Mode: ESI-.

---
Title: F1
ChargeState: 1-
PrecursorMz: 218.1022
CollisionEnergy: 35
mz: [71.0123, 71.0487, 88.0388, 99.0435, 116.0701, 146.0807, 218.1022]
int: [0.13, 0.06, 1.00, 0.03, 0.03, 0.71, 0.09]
C9H17NO5, seen as [M-H]-; assigned to pantothenic acid, CC(C)(CO)C(O)C(=O)NCCC(=O)O. RT = 158 s

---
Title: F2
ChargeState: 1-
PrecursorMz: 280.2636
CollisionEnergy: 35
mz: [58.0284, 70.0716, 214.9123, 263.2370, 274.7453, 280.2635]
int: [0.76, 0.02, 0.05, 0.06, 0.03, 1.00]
The ion is C18H34NO-. RT = 158 s

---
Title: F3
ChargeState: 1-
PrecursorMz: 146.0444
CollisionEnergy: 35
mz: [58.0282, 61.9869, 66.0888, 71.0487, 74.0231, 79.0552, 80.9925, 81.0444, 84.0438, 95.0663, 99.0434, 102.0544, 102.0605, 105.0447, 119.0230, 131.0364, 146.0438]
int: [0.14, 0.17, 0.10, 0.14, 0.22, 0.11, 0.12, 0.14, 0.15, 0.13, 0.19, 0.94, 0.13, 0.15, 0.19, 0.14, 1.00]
Losses from the precursor: CO2 to 102.0544. By mass alone: 79.0552 C6H7-. The spectrum may be mixed. RT = 172 s

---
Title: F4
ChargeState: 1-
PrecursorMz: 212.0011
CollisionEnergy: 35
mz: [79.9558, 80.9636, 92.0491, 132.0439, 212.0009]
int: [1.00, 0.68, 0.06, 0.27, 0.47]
The ion is C8H6NO4S-. A better scan would help confirm this. Much of the strong signal is not assigned to this ion. RT = 172 s

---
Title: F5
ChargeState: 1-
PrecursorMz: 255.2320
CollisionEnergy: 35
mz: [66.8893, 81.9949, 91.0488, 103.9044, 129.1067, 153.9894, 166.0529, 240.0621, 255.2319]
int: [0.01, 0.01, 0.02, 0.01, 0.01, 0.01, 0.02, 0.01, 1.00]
Ion formula probably C16H31O2-. A better scan would help confirm this. RT = 175 s

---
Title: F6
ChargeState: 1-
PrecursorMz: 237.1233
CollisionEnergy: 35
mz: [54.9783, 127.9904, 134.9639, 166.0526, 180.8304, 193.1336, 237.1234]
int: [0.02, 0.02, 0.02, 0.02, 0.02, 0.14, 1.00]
Losses from the precursor: CO2 to 193.1336. Candidate ion formulas, none certain: C12H17N2O3- (score 0.47, explains 36%). RT = 179 s

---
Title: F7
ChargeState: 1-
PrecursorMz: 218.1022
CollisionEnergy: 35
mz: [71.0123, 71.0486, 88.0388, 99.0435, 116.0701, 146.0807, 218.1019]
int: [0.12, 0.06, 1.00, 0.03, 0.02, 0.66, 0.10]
C9H17NO5, seen as [M-H]-; assigned to pantothenic acid, CC(C)(CO)C(O)C(=O)NCCC(=O)O. RT = 182 s

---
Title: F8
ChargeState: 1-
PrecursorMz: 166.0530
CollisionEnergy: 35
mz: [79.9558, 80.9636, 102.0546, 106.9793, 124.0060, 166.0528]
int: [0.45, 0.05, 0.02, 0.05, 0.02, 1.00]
Likely inorganic or metal-containing ion. A better scan would help confirm this. RT = 182 s

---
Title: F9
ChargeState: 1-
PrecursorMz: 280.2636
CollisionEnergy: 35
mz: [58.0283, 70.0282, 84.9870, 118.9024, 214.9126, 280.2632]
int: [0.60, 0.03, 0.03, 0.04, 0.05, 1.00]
Ion formula probably C18H34NO-. RT = 182 s

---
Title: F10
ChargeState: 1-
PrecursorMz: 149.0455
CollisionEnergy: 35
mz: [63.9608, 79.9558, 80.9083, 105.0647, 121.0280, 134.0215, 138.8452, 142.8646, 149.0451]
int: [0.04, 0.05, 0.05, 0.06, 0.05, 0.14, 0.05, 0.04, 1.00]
Ion formula probably C5H9O5-. The spectrum may be mixed. RT = 185 s

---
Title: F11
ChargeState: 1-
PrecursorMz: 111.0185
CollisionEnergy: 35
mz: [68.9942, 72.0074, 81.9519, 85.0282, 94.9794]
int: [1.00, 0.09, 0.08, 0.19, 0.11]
Likely inorganic or metal-containing ion. A better scan would help confirm this. The spectrum may be mixed. RT = 188 s

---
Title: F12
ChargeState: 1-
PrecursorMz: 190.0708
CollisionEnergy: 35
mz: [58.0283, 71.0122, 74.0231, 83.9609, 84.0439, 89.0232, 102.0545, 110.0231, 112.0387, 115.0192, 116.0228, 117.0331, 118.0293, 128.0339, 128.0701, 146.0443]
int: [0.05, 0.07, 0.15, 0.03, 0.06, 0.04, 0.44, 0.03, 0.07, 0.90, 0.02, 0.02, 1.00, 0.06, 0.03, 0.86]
Ion formula probably C7H12NO5-. The spectrum may be mixed. RT = 195 s

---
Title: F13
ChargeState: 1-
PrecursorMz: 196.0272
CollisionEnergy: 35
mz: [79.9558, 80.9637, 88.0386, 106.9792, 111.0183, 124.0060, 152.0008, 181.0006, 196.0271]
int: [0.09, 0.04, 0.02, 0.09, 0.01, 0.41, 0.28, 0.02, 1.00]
Likely formula C5H11NO5S ([M-H]-, ion C5H10NO5S-). RT = 195 s

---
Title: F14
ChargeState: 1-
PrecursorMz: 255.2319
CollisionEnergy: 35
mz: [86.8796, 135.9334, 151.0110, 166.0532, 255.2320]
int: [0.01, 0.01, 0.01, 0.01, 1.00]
The ion is C16H31O2-. RT = 198 s

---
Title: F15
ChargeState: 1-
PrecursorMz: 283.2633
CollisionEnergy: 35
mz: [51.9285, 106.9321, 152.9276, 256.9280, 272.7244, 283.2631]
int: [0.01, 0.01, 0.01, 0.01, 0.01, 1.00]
The ion is C18H35O2-. RT = 198 s

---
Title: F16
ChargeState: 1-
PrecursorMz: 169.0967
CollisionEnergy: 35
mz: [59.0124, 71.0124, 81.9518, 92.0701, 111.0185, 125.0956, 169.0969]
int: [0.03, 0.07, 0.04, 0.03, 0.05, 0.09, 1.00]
Ion formula probably C8H13N2O2-. The call may need more than this one scan. RT = 201 s

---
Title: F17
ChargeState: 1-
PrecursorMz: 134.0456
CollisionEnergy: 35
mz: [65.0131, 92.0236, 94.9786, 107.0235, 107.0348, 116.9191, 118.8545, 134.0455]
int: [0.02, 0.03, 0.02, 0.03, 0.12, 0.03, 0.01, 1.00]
Losses from the precursor: HCN to 107.0348. By mass alone: 107.0348 C3H7O4-. RT = 204 s

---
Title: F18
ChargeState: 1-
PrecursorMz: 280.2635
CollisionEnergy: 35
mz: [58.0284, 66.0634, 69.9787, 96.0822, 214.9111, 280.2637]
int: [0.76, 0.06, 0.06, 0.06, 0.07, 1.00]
Likely formula C18H35NO ([M-H]-, ion C18H34NO-). RT = 208 s

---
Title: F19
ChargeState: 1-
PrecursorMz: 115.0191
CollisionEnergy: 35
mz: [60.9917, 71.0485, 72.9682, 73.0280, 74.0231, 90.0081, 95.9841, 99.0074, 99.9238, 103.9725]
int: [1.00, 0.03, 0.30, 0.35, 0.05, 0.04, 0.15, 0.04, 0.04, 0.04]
Ion formula probably C8H3O-. Possibly formed in the source. Much of the strong signal is not assigned to this ion. RT = 214 s

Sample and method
Source: Mus musculus
Mass spectrometer: Thermo Q Exactive Orbitrap
Preparation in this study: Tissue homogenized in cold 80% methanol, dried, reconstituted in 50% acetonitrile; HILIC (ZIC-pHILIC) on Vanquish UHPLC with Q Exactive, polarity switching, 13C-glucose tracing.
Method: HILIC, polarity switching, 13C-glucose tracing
Genotype: Akita (diabetic dam)
Material: placenta
Sample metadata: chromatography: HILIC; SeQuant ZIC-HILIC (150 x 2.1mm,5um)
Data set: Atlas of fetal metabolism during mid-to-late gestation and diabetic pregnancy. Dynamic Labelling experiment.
